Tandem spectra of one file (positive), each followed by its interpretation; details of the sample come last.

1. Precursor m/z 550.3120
550.3128 100 C31H45NNaO6+ (precursor)
532.3018 30 C31H43NNaO5+
533.3049 12
548.2762 3
492.3081 3
534.3231 2
514.2926 2
121.0998 2
532.2176 2
236.0901 1 C12H14NO4+
530.2493 1
493.3255 1
494.0037 1
504.2801 1
229.1977 1
191.1770 1
349.2349 1
520.2809 1
510.3297 1
507.3210 1
339.2722 1
230.1993 1
300.1842 1
548.4446 1
321.2538 1
440.3613 1
397.2798 1
211.1418 1
515.3007 1
506.3209 1
513.2650 1
265.1481 1
267.0712 1
135.1141 1
227.1681 1
243.2225 1
Interpretation: Tentative composition C31H45NNaO6+. Estimated probability 0.55. Eluted at 7.2 min.

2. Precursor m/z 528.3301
492.3106 100 C31H42NO4+
236.0923 84
175.1482 67 C13H19+
201.1626 63 C15H21+
339.2680 58 C24H35O+
215.1799 50
218.0800 46 C12H12NO3+
135.1171 43 C10H15+
133.1013 38 C10H13+
161.1329 36 C12H17+
177.1268 33 C12H17O+
394.2112 30 C25H30O4+•
159.1149 28
136.0394 28 C7H6NO2+
147.1138 27
321.2569 27 C24H33+
163.1475 27 C12H19+
257.1911 26
330.1714 26
163.1103 24
493.3147 23
191.1392 23
290.1358 23
203.1786 22 C15H23+
154.0495 21 C7H8NO3+
316.1490 21
199.1476 19 C15H19+
107.0839 18
189.1659 17
149.0963 17 C10H13O+
213.1655 17
149.1328 16 C11H17+
189.1297 16
131.0859 16 C10H11+
211.1495 16
187.1468 16 C14H19+
Interpretation: Tentatively CC(CCC(=O)Nc1ccc(O)c(C(=O)O)c1)C1CCC2C3C(O)CC4CC(O)CCC4(C)C3CCC12C or a related isomer (C31H45NO6, [M+H]+). Estimated probability 0.51. Eluted at 7.0 min.
Candidates for C31H45NO6 [M+H]+, with the chance of each: CC(CCC(=O)Nc1ccc(O)c(C(=O)O)c1)C1CCC2C3C(O)CC4CC(O)CCC4(C)C3CCC12C 21%; none of these 79%

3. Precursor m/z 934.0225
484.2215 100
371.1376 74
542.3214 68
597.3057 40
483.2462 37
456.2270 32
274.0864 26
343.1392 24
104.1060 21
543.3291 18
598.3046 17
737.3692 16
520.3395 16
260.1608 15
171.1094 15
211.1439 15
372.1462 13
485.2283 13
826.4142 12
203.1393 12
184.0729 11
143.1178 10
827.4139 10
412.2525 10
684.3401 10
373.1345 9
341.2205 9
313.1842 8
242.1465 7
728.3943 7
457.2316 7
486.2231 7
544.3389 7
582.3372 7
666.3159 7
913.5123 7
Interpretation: Low-mass fragments fit 143.1178 C7H15N2O+, 104.1060 C5H14NO+. No confident formula. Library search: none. Eluted at 6.9 min.

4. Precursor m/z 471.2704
299.2571 100 C18H35O3+
196.0582 18
155.0104 14 C3H8O5P+
300.2606 14
178.0513 10
201.1659 9
159.1153 8
225.2204 7 C15H29O+
173.0197 7 C3H10O6P+
175.1428 6
98.9838 5 H4O4P+
123.1135 5
147.1181 4
203.1803 4
229.1956 4
107.0852 4
109.1028 4
145.1021 4
187.1449 4
435.2835 3
471.2722 3 C21H44O9P+ (precursor)
255.2094 3
133.1020 3
211.1489 3
247.0606 3
437.3412 3
397.3076 3
149.1291 3
409.3338 3
177.1625 3
257.1303 3
79.0544 3
153.0409 3
222.0701 2
93.0697 2
179.1378 2
Interpretation: Probably LPG 15:0, C21H43O9P, as [M+H]+. Estimated probability 0.76. Eluted at 7.0 min.

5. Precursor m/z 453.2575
313.2722 100 C19H37O3+
155.0092 25 C3H8O5P+
314.2744 21
145.1009 13 C11H13+
282.2819 11
191.1776 11
299.2595 10
157.1059 10
109.1036 9
201.1608 8
119.0846 8 C9H11+
213.1638 8 C16H21+
133.0987 8
257.2503 8
98.9879 7
189.1640 7 C14H21+
203.1752 7
201.0324 6
95.0855 6 C7H11+
173.1266 6
147.1172 5 C11H15+
199.0556 5
105.0714 5
195.0629 5
295.1920 5
243.2121 5
172.1109 5
187.1469 5 C14H19+
205.1965 5
295.1454 5
156.0953 5
88.0214 4
159.0775 4
313.2313 4
118.0771 4
314.2230 4
Interpretation: C21H42O8P+; most likely C21H41O8P as [M+H]+. No structure assigned. A better scan would help confirm this. Estimated probability 0.74. Eluted at 7.0 min.

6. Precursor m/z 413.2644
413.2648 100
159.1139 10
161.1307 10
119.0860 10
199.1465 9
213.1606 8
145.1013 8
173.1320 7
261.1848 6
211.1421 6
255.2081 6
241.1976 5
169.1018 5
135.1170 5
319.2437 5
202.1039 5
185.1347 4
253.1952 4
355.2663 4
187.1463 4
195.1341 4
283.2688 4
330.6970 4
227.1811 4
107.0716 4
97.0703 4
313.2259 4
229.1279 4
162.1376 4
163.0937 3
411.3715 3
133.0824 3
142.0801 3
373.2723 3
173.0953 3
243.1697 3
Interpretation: Composition C24H38NaO4+; not identified further. Eluted at 6.9 min.

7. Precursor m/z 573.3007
313.2734 100 C19H37O3+
314.2759 20
155.0104 14 C3H8O5P+
98.9839 5 H4O4P+
261.0356 5 C6H14O9P+
173.0193 3
239.2359 3
335.0723 3
315.2791 3
257.2477 2
Interpretation: Probably LPI 16:0, C25H49O12P, as [M+H]+. Estimated probability 0.90. Eluted at 6.9 min.

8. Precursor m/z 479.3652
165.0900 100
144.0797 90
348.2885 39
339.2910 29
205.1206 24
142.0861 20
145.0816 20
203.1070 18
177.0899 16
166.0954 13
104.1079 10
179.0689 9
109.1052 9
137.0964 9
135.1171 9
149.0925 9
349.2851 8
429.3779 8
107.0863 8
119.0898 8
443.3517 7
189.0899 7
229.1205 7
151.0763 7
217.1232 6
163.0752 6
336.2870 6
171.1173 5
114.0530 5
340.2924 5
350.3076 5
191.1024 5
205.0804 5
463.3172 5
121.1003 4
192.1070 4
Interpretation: Low-mass fragments fit 144.0797 C10H10N+, 142.0861 C7H12NO2+, 137.0964 C9H13O+, 135.1171 C10H15+. No confident formula. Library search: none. Eluted at 7.2 min.

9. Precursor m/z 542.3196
483.2474 100 C23H41NaO7P+
104.1068 36 C5H14NO+
146.9809 27 C2H5NaO4P+
484.2514 22
337.2743 20 C21H37O3+
542.3203 11 C26H50NNaO7P+ (precursor)
86.0977 7
337.2027 5
184.0663 4
473.1970 4
485.2518 4
502.3277 3
439.2194 3
338.2916 2
105.1089 2
147.9849 2
130.0870 2
Interpretation: C26H50NNaO7P+; most likely C26H50NO7P as [M+Na]+. No structure assigned. Likely class: Glycerophospholipids. Estimated probability 0.97. Eluted at 6.9 min.

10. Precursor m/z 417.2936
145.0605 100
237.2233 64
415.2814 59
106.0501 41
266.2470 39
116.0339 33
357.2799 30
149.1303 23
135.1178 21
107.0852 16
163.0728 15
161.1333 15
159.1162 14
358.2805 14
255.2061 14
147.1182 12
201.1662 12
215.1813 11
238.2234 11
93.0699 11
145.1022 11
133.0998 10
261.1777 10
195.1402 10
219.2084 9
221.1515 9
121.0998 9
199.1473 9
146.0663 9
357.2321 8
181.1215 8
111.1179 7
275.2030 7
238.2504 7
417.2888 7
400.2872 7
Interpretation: Low-mass fragments fit 159.1162 C12H15+, 145.0605 C5H9N2O3+, 116.0339 C4H6NO3+, 107.0852 C8H11+, 106.0501 C3H8NO3+, 93.0699 C7H9+. No confident formula. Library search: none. Eluted at 6.8 min.

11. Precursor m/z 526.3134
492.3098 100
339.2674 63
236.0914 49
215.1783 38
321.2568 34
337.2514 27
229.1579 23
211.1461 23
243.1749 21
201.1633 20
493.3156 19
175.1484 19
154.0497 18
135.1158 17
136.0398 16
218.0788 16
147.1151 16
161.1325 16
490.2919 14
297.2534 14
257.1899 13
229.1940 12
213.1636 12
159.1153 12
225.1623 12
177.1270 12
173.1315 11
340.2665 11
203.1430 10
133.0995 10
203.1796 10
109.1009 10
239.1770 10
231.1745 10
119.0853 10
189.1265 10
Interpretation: Neutral losses: 2 H2O to 490.2919. Low-mass fragments fit 173.1315 C13H17+, 161.1325 C12H17+, 154.0497 C7H8NO3+, 135.1158 C10H15+, 119.0853 C9H11+, 109.1009 C8H13+. No confident formula. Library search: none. Eluted at 7.3 min.

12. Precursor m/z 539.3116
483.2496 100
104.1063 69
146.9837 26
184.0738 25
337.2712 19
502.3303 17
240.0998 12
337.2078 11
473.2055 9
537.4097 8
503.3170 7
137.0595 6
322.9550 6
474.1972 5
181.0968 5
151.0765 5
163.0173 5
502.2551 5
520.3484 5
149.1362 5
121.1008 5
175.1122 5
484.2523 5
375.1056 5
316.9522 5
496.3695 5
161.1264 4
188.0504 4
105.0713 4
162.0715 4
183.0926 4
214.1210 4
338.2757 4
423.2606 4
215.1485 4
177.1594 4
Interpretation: Neutral losses: C4H8 to 483.2496. Low-mass fragments fit 104.1063 C5H14NO+. No confident formula. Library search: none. Eluted at 6.9 min.

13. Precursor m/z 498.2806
313.2743 100 C19H37O3+
314.2751 27
173.1317 19 C13H17+
173.0183 17
155.0100 14 C3H8O5P+
161.1351 11
88.0390 11 C3H6NO2+
187.1466 10
184.0720 10 C5H15NO4P+
326.2686 9 C19H36NO3+
109.1011 9 C8H13+
98.9843 9 H4O4P+
171.1176 6
201.1681 6
174.1340 5
189.1638 5 C14H21+
185.1299 5
393.3107 5
215.1788 4 C16H23+
149.1341 4
313.2076 4
245.1606 4
145.1022 4
239.2369 4
95.0852 4
204.1785 4
479.2512 4
453.3401 4
233.1523 3
147.1155 3
203.1786 3
152.0709 3
163.1510 3
219.1429 3
267.2224 3
234.1501 3
Interpretation: Tentatively the lipid LPS 16:0 (C22H44NO9P, [M+H]+). Estimated probability 0.54. Eluted at 7.0 min.

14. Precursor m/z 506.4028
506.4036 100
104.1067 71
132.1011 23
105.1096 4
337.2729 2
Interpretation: Low-mass fragments fit 104.1067 C5H14NO+. Ranked ion formulas (unconfirmed): C27H56NO7+ (75% of fragment height). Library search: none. Eluted at 7.3 min.

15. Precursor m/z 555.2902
155.0095 100 C3H8O5P+
313.2710 34
109.0300 13
314.2760 12
239.2361 12 C16H31O+
98.9843 9 H4O4P+
285.1869 8
411.3586 7
223.0958 7 C12H15O4+
109.1013 7 C8H13+
349.3345 6
217.1181 6
180.0998 5
348.3237 5
156.0095 5
552.4161 4
412.3642 4
315.2800 4
163.0382 4
202.0558 4
317.0642 4
382.2346 4
161.1377 4
221.2241 4
265.1377 3
91.0542 3
215.1053 3
267.0926 3
267.1697 3
445.2119 3
350.1944 3
85.1018 3
230.0468 3
479.3665 3
240.2342 3
436.2602 3
Interpretation: Probably LPI 16:0, C25H49O12P, as [M+H-H2O]+. A better scan would help confirm this. Estimated probability 0.70. Eluted at 6.9 min.

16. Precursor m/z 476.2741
433.2310 100 C19H39NaO7P+
313.2730 65 C19H37O3+
434.2349 24
195.0011 18
314.2777 14
415.2202 13 C19H37NaO6P+
165.0916 11
120.9657 9
308.9421 8
449.1977 8
473.3179 8
474.3214 8
228.9777 7
431.1836 7
176.9896 7
476.2750 6 C21H44NNaO7P+ (precursor)
353.2623 5
450.2013 5
416.2193 5
201.1608 4
151.0757 4 C9H11O2+
154.9413 4
145.9984 4
119.0826 4
290.9343 4
144.0803 4
335.2600 3
252.9162 3
434.1929 3
364.9712 3
109.0981 3
354.2689 3
191.1819 3
190.9664 2
185.1354 2
239.2384 2
Interpretation: Tentatively the lipid LPE 16:0 (C21H44NO7P, [M+Na]+). Estimated probability 0.56. Eluted at 7.1 min.

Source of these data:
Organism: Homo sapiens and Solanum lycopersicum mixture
Mass spectrometer: maXis
Study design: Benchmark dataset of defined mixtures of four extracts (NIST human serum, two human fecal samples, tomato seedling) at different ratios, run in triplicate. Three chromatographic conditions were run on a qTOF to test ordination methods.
Serum percent: 0
Material: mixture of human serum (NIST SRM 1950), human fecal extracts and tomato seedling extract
Extract: 70/30 methanol/water, SPE Oasis HLB
Data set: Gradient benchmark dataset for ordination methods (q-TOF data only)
